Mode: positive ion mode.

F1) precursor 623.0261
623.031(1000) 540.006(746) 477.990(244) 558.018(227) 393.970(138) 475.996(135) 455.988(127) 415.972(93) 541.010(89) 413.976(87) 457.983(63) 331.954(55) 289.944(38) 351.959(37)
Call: Likely inorganic or metal-containing ion. RT 3.2 min.

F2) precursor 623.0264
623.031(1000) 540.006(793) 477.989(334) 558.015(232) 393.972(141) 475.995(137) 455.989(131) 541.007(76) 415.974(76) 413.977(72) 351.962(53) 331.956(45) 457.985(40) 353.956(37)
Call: Likely inorganic or metal-containing ion. This scan alone may not settle the call. RT 3.8 min.

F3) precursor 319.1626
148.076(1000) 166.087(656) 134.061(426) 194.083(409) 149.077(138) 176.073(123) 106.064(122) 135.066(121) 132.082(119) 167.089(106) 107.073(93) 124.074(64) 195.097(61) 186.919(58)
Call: Likely formula C17H22N2O4 ([M+H]+, ion C17H23N2O4+). RT 4.2 min.
Fragment ions: 132.082: C9H10N+ | 134.061: C8H8NO+ | 148.076: C9H10NO+ | 166.087: C9H12NO2+ | 194.083: C10H12NO3+

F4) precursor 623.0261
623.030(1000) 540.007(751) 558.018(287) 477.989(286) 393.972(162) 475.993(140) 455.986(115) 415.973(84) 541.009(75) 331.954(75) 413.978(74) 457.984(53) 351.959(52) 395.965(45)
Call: Likely inorganic or metal-containing ion. RT 4.3 min.

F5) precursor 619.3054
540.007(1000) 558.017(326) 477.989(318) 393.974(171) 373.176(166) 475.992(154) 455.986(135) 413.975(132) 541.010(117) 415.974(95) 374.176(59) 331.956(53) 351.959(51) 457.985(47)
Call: Best ion formula, uncertain: C34H43N4O7+. This scan alone may not settle the call. Much of the strong signal is not assigned to this ion. RT 4.4 min.

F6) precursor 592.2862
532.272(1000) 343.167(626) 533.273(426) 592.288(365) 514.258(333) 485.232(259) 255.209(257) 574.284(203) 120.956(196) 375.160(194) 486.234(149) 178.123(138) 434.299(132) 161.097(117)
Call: Likely formula C29H47NO8S ([M+Na]+, ion C29H47NNaO8S+). This scan alone may not settle the call. RT 4.6 min.
Fragment ions: 161.097: C11H13O+ | 178.123: C11H16NO+ | 375.160: C19H28NaO4S+ | 434.299: C28H43NaS+• | 486.234: C27H36NO5S+ | 532.272: C27H43NNaO6S+ (loss of C2H4O2) | 574.284: C29H45NNaO7S+ (loss of H2O) | 592.288: C29H47NNaO8S+ (precursor)

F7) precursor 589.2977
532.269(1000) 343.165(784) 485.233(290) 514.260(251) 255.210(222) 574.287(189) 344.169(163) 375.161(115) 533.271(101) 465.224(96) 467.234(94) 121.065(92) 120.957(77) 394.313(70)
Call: Likely formula C33H40N4O6 ([M+H]+, ion C33H41N4O6+). Class: Tetrapyrroles and derivatives. This scan alone may not settle the call. RT 4.6 min.
Fragment ions: 121.065: C8H9O+ | 343.165: C19H23N2O4+ | 375.161: C24H23O4+ | 467.234: C30H31N2O3+ | 514.260: C32H36NO5+ (loss of CH5N3O)
Chance of each structure for C33H40N4O6 [M+H]+: C=CC1=C(C)C(CC2=NC(=Cc3[nH]c(CC4NC(=O)C(C)=C4CC)c(C)c3CCC(=O)O)C(CCC(=O)O)=C2C)NC1=O 47% | something else 53%

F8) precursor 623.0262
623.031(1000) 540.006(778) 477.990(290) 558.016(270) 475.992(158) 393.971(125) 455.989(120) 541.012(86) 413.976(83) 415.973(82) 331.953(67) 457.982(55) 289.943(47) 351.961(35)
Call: Likely inorganic or metal-containing ion. This scan alone may not settle the call. RT 4.8 min.

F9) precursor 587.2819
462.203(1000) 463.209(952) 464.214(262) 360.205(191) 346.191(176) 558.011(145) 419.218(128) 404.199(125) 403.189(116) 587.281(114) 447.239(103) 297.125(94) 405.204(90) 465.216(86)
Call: Likely formula C33H38N4O6 ([M+H]+, ion C33H39N4O6+). Class: Tetrapyrroles and derivatives. RT 4.9 min.
Fragment ions: 297.125: C17H17N2O3+ | 346.191: C19H26N2O4+• | 360.205: C20H28N2O4+• | 403.189: C21H27N2O6+ | 404.199: C24H26N3O3+ | 405.204: C21H29N2O6+ | 419.218: C22H31N2O6+ | 447.239: C23H33N3O6+• | 462.203: C26H28N3O5+
Chance of each structure for C33H38N4O6 [M+H]+: C=CC1=C(C)C(=O)NC1=CC1=NC(=Cc2[nH]c(CC3NC(=O)C(CC)=C3C)c(C)c2CCC(=O)O)C(CCC(=O)O)=C1C (in silico) 12% | something else 88%

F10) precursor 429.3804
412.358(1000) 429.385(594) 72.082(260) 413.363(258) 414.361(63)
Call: Best ion formula, uncertain: C28H49N2O+. RT 5.1 min.
Fragment ions: 72.082: C4H10N+ | 412.358: C28H46NO+ (loss of NH3) | 429.385: C28H49N2O+ (precursor)
Chance of each structure for C28H48N2O [M+H]+: CC(CCC(=O)NCCCCN)C1CCC2C3CCC4CC=CCC4(C)C3CCC12C (in silico) 13% | something else 87%

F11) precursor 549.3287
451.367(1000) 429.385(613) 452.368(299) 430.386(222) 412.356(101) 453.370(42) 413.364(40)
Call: Likely formula C28H50N2O5S ([M+Na]+, ion C28H50N2NaO5S+). Class: Steroids and steroid derivatives. This ion alone may not settle the call. RT 5.1 min.
Fragment ions: 412.356: C26H47NNaO+ | 413.364: C25H49O4+ | 429.385: C26H50N2NaO+ | 451.367: C28H48N2NaO+ (loss of H2O4S)

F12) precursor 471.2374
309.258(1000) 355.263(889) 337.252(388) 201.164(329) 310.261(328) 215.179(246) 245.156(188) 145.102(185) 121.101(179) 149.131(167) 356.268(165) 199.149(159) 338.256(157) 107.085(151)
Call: Likely formula C24H38O7S ([M+H]+, ion C24H39O7S+). Class: Steroids and steroid derivatives. RT 5.2 min.
Fragment ions: 107.085: C8H11+ | 121.101: C9H13+ | 145.102: C11H13+ | 199.149: C15H19+ | 201.164: C15H21+ | 245.156: C16H21O2+ | 309.258: C23H33+
Chance of each structure for C24H38O7S [M+H]+: CC(CCC(=O)O)C1CCC2C3CCC4CC(OS(=O)(=O)O)CCC4(C)C3CC(=O)C12C (in silico) 13% | something else 87%

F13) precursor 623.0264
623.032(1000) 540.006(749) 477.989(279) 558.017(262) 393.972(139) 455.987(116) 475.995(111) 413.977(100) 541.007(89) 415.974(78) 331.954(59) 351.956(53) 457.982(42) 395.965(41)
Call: Likely inorganic or metal-containing ion. RT 5.3 min.

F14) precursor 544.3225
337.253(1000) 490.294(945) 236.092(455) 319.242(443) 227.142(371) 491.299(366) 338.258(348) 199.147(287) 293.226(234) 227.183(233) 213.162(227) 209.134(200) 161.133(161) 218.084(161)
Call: Best ion formula, uncertain: C31H46NO7+. This ion alone may not settle the call. RT 5.7 min.
Fragment ions: 161.133: C12H17+ | 209.134: C16H17+ | 236.092: C12H14NO4+ | 319.242: C24H31+ | 337.253: C24H33O+ | 490.294: C28H42O7+•

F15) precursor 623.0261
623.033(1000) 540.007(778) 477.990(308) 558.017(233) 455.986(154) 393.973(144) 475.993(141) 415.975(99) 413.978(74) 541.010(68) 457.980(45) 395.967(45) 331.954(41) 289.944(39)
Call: Likely inorganic or metal-containing ion. RT 5.9 min.

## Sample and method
Source: Homo sapiens
Acquired on: maXis
Clinical group: Crohn's disease
Material: feces
Study: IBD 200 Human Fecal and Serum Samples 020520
